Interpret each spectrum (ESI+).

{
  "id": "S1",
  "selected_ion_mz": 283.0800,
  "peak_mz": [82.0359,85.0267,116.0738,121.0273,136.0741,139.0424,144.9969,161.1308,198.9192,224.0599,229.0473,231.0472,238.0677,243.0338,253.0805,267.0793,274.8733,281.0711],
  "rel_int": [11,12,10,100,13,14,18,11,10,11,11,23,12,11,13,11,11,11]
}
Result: The ion is C13H15O7+. A better scan would help confirm this. Much of the strong signal is not assigned to this ion. RT 2.3 min.

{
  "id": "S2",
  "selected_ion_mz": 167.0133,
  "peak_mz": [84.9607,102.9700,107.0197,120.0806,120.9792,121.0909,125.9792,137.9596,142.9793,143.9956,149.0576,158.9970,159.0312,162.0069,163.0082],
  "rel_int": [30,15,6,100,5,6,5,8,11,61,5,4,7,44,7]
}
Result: Reads as calcium adduct ion (CaC5H7N2O2+). A better scan would help confirm this. RT 0.7 min.

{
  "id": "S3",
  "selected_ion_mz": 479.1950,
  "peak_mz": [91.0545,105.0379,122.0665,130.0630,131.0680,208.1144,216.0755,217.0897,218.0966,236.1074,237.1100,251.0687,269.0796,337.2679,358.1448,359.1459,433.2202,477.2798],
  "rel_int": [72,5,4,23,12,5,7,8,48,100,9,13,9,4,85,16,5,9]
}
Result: Low-mass fragments fit 91.0545 C7H7+. RT 7.2 min.

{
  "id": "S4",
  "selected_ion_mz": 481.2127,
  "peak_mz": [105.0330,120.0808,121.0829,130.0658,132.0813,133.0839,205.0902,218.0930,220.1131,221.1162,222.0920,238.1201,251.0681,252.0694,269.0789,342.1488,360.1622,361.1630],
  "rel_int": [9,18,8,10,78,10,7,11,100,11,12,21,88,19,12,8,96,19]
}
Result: Low-mass fragments fit 132.0813 C9H10N+, 130.0658 C9H8N+, 120.0808 C8H10N+. RT 5.9 min.

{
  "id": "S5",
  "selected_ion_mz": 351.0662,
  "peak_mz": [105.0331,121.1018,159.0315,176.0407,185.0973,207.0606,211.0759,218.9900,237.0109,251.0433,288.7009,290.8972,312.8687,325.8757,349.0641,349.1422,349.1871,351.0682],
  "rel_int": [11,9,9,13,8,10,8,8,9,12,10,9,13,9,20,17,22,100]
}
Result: Tentative composition C14H16NaO9+. Another ion of the same compound would help confirm this. RT 1.8 min.

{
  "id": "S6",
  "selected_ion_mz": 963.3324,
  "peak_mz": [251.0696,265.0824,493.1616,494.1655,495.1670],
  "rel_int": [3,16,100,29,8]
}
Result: Likely formula C29H26O6 ([2M+Na]+, ion C58H52NaO12+). Another ion of the same compound would help confirm this. RT 6.7 min.
Peak assignments: m/z 265.0824 C15H14NaO3+

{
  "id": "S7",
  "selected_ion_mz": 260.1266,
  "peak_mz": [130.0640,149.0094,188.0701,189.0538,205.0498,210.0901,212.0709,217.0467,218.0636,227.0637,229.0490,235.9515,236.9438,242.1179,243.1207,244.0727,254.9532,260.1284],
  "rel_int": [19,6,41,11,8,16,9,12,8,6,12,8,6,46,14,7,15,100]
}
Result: Likely formula C15H17NO3 ([M+H]+, ion C15H18NO3+). A better scan would help confirm this. RT 2.2 min.
Ranked candidates for C15H17NO3 [M+H]+: Ribalinine, Cn1c2c(c(=O)c3ccccc31)CC(O)C(C)(C)O2 31% | Cn1c(=O)c2c(c3ccccc31)OC(C)(C)C(O)C2 6% | Cn1c2c(c(=O)c3ccccc31)CC(C(C)(C)O)O2 4% | Cn1c(=O)c2c(c3ccccc31)OC(C(C)(C)O)C2 3% | something else 56%
Peak assignments: m/z 130.0640 C9H8N+ | m/z 188.0701 C11H10NO2+ loss of C4H8O | m/z 189.0538 C11H9O3+ loss of C4H9N | m/z 210.0901 C14H12NO+ loss of CH6O2 | m/z 212.0709 C13H10NO2+ loss of C2H8O | m/z 242.1179 C15H16NO2+ loss of H2O | m/z 260.1284 C15H18NO3+ (precursor)

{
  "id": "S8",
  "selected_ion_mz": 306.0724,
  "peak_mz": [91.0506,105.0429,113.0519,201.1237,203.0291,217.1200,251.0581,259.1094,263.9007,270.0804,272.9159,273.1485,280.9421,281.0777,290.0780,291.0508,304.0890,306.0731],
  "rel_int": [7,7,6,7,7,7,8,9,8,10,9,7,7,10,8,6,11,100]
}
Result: The ion is C16H13NNaO4+. Another ion of the same compound would help confirm this. RT 3.1 min.

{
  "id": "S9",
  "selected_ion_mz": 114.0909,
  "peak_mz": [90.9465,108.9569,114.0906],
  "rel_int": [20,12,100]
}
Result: The ion is C6H12NO+. A better scan would help confirm this. RT 1.5 min.

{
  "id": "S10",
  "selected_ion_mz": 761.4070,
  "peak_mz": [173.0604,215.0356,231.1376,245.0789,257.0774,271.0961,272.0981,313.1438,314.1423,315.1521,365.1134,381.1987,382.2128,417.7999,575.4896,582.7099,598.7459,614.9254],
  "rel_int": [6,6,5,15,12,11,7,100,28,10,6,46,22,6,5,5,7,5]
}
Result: Tentative composition C48H57O8+. Another ion of the same compound would help confirm this. RT 9.3 min.
Peak assignments: m/z 173.0604 C11H9O2+ | m/z 215.0356 C12H7O4+ | m/z 231.1376 C15H19O2+ | m/z 245.0789 C14H13O4+ | m/z 271.0961 C16H15O4+ | m/z 313.1438 C19H21O4+ | m/z 365.1134 C25H17O3+

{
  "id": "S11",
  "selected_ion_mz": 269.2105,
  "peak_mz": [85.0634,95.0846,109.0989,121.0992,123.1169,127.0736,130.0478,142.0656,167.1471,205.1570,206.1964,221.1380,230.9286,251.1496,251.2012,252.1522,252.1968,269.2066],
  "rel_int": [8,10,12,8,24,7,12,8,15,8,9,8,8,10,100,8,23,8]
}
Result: Tentative composition C16H29O3+. RT 6.8 min.
Ranked candidates for C16H28O3 [M+H]+: NP45, CC1(C)CCCC2(C)C1CCC(C)(O)C2CC(=O)O 38% | something else 62%
Peak assignments: m/z 85.0634 C5H9O+ | m/z 95.0846 C7H11+ | m/z 123.1169 C9H15+ | m/z 205.1570 C14H21O+ loss of C2H8O2 | m/z 251.2012 C16H27O2+ loss of H2O

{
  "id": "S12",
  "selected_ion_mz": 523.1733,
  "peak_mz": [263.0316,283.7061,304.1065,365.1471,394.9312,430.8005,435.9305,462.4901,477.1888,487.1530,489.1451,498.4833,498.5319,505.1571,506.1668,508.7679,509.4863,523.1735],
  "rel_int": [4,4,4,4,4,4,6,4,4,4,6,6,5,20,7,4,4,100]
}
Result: Tentative composition C30H28NaO7+. A better scan would help confirm this. RT 5.7 min.

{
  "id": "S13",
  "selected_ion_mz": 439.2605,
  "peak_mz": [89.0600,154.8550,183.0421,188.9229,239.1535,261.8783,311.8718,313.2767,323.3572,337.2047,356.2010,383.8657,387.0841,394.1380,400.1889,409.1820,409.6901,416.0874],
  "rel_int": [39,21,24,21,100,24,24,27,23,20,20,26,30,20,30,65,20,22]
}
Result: Low-mass fragments fit 89.0600 C4H9O2+. RT 8.9 min.

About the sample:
Source: Citrus sinensis
Mass spectrometer: maXis 4G
Study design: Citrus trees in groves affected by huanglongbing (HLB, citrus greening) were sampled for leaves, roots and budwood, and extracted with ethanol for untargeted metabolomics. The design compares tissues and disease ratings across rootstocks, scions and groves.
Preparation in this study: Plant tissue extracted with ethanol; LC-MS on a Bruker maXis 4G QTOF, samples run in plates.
This injection: genotype: rootstock: Sour Orange; health: Survivor; material: Roots; hlb disease rating: 1.5; strain: Parson Brown
Project: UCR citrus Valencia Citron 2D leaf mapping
